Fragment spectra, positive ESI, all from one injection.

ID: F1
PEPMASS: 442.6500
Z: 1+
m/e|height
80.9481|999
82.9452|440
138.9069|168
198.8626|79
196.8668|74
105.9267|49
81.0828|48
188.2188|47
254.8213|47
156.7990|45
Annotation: Likely inorganic or metal-containing ion. Estimated probability 0.65. RT = 317 s

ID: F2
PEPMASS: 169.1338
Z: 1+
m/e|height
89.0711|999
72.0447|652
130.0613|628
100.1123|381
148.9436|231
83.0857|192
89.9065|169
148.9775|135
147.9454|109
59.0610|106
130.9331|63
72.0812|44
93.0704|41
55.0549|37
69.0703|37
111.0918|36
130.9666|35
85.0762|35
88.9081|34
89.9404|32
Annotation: Ion C9H17N2O+, likely [M+H]+ of C9H16N2O; structure open. Estimated probability 0.75. RT = 355 s.
Fragment ions: 59.0610 C2H7N2+ | 72.0447 C3H6NO+ (C6H11N lost) | 72.0812 C4H10N+ (C5H7NO lost) | 83.0857 C6H11+ (C3H6N2O lost) | 89.0711 C3H9N2O+ (C6H8 lost) | 93.0704 C7H9+ (C2H8N2O lost) | 100.1123 C6H14N+ (C3H3NO lost)

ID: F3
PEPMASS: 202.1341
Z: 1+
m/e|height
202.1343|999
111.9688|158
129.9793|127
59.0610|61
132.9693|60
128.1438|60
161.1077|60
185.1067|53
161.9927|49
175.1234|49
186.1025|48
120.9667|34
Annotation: Ion formula probably C12H16N3+. This spectrum alone may not be enough to confirm it. RT = 350 s

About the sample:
Acquired on: Q Exactive
Run type: blank
Method: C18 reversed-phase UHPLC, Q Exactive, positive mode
Data set: EMP 500 Metabolomics
